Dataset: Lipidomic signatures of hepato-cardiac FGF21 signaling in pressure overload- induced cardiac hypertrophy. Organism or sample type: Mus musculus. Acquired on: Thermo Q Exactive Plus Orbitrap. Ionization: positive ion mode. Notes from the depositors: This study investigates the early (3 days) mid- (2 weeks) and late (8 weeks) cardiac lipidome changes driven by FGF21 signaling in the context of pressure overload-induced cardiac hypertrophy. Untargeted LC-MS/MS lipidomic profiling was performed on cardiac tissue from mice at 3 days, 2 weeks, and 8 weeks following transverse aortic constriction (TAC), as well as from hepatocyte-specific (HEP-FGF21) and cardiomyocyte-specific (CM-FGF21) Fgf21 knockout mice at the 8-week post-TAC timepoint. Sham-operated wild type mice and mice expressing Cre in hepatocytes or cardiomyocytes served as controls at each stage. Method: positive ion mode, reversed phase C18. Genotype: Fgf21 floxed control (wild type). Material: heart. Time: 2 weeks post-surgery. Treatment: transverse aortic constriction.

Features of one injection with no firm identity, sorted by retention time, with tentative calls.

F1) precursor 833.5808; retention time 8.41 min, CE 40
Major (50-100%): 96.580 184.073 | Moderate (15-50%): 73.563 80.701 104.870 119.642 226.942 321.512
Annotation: Tentative composition C47H82N2O8P+. Some main peaks are unassigned, so the spectrum may be mixed. The spectrum may be mixed.

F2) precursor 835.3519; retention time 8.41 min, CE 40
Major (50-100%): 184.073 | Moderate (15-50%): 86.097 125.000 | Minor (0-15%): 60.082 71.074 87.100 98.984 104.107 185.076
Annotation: Low-mass fragments fit 86.097 C5H12N+, 60.082 C3H10N+. No formula scored well. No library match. The spectrum may be mixed.

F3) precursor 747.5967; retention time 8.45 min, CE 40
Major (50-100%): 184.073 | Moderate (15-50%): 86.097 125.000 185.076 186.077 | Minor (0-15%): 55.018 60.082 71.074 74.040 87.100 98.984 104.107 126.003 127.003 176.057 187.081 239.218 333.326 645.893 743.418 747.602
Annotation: Low-mass fragments fit 86.097 C5H12N+, 60.082 C3H10N+. Tentative formulas, best first: C41H84N2O7P+ (84% of fragment height). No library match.

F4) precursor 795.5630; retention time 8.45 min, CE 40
Major (50-100%): 184.073 | Moderate (15-50%): 86.097 [C5H12N+] 125.000 [C2H6O4P+] | Minor (0-15%): 60.082 [C3H10N+] 67.055 71.074 87.100 91.054 98.984 [H4O4P+] 104.107 185.077 654.543
Annotation: Tentative composition C44H80N2O8P+.

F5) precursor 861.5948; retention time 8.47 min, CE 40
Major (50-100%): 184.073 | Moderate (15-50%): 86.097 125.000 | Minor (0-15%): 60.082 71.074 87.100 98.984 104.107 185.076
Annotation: Low-mass fragments fit 86.097 C5H12N+, 60.082 C3H10N+. No formula scored well. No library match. The spectrum may be mixed.

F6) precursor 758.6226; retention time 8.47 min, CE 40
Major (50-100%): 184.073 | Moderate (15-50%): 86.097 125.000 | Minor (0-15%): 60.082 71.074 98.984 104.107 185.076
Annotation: Probably SM 38:2;O2, C43H85N2O6P, as [M+H]+. What was isolated is the M+1 isotope of that ion. The spectrum may be mixed.

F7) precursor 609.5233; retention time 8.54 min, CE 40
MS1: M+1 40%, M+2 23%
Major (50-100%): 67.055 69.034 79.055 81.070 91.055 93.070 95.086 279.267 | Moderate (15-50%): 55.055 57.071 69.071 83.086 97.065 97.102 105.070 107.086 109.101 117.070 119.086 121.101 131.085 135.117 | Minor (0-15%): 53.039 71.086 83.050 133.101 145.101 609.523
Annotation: Tentative formulas, best first: C41H69O3+ (100% of fragment height). The first would be C41H68O3 as [M+H]+. Assuming C41H69O3+: main product ions: 279.267 C19H35O+, 145.101 C11H13+, 135.117 C10H15+, 133.101 C10H13+, 131.085 C10H11+, 121.101 C9H13+, 119.086 C9H11+, 117.070 C9H9+, 109.101 C8H13+, 107.086 C8H11+, 105.070 C8H9+, 97.102 C7H13+, 97.065 C6H9O+, 95.086 C7H11+, 93.070 C7H9+, 91.055 C7H7+, 83.086 C6H11+, 83.050 C5H7O+, 81.070 C6H9+, 79.055 C6H7+, 71.086 C5H11+, 69.071 C5H9+, 69.034 C4H5O+, 67.055 C5H7+, 57.071 C4H9+, 55.055 C4H7+, 53.039 C4H5+. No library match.

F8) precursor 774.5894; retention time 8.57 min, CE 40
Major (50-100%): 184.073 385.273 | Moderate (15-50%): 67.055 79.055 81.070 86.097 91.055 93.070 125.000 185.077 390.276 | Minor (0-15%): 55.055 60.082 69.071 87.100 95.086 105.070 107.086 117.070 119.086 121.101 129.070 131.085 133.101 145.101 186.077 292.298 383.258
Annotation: Tentative composition C43H83NO8P+. The spectrum may be mixed.

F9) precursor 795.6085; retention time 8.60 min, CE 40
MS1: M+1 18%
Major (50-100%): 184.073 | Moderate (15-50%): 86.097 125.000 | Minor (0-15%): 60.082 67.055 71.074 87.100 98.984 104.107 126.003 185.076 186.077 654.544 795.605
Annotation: Probably PC O-38:5, C46H84NO7P, as [M+H]+. What was isolated is the M+1 isotope of that ion.

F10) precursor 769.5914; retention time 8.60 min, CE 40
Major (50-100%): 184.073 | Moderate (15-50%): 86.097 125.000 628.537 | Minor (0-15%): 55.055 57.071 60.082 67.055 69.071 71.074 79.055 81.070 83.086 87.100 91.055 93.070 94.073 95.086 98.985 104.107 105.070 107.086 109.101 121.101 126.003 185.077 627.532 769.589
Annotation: Probably PC O-36:4, C44H82NO7P, as [M+H]+. What was isolated is the M+1 isotope of that ion. The spectrum may be mixed.

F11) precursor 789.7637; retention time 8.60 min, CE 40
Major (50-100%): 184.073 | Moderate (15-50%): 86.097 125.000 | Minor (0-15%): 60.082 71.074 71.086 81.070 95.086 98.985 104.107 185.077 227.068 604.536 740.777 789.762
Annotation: Low-mass fragments fit 86.097 C5H12N+, 60.082 C3H10N+. No formula scored well. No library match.

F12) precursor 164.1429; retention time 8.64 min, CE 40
Major (50-100%): 164.143 [C11H18N+ (precursor)] | Minor (0-15%): 54.914 78.097 106.037 121.088 [C8H11N+•] 125.929 135.104 [C9H13N+•] 148.112 [C10H14N+ (CH4 lost)] 149.120 [C10H15N+•]
Annotation: Ion C11H18N+, likely [M+H]+ of C11H17N; structure open.

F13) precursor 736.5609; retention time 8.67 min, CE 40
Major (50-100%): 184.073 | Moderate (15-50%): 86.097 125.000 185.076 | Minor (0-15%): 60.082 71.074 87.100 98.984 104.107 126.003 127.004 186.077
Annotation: Low-mass fragments fit 86.097 C5H12N+, 60.082 C3H10N+. No formula scored well. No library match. The spectrum may be mixed.

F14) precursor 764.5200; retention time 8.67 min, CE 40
Major (50-100%): 184.073 | Moderate (15-50%): 86.097 [C5H12N+] 87.100 125.000 [C2H6O4P+] 185.077 186.077 [C8H12NO4+] | Minor (0-15%): 57.071 60.082 [C3H10N+] 67.055 [C5H7+] 71.074 71.086 79.055 81.071 [C6H9+] 91.055 [C7H7+] 93.070 95.086 98.984 [H4O4P+] 102.128 [C6H16N+] 104.107 105.070 107.086 126.003 127.004 187.081 385.274 386.275 387.280 623.502
Annotation: Tentative composition C43H75NO8P+. The spectrum may be mixed.

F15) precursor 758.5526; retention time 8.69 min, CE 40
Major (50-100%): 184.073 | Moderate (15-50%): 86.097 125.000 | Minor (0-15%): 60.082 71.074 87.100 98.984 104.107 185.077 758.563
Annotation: Low-mass fragments fit 86.097 C5H12N+, 60.082 C3H10N+. No formula scored well. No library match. The spectrum may be mixed.

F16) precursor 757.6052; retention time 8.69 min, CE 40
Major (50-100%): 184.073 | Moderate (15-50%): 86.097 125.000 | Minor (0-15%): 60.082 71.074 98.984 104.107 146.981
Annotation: Low-mass fragments fit 86.097 C5H12N+, 60.082 C3H10N+. No formula scored well. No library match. The spectrum may be mixed.

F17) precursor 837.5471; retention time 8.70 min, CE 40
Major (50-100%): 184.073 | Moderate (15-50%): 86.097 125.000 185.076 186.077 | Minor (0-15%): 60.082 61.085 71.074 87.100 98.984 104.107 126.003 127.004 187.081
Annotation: Low-mass fragments fit 86.097 C5H12N+, 60.082 C3H10N+. No formula scored well. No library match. The spectrum may be mixed.

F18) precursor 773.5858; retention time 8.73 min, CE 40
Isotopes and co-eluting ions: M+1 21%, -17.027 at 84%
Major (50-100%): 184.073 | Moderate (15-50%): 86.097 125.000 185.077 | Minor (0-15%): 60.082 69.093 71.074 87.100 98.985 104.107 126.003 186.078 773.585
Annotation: Tentative composition C43H83NO8P+.

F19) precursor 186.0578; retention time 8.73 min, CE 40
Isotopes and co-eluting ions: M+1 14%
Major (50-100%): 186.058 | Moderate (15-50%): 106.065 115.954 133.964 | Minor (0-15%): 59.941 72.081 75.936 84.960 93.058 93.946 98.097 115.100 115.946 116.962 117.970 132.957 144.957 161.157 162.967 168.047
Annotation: Neutral losses: H2O to 168.047. Low-mass fragments fit 106.065 C7H8N+, 98.097 C6H12N+, 72.081 C4H10N+. No formula scored well. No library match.
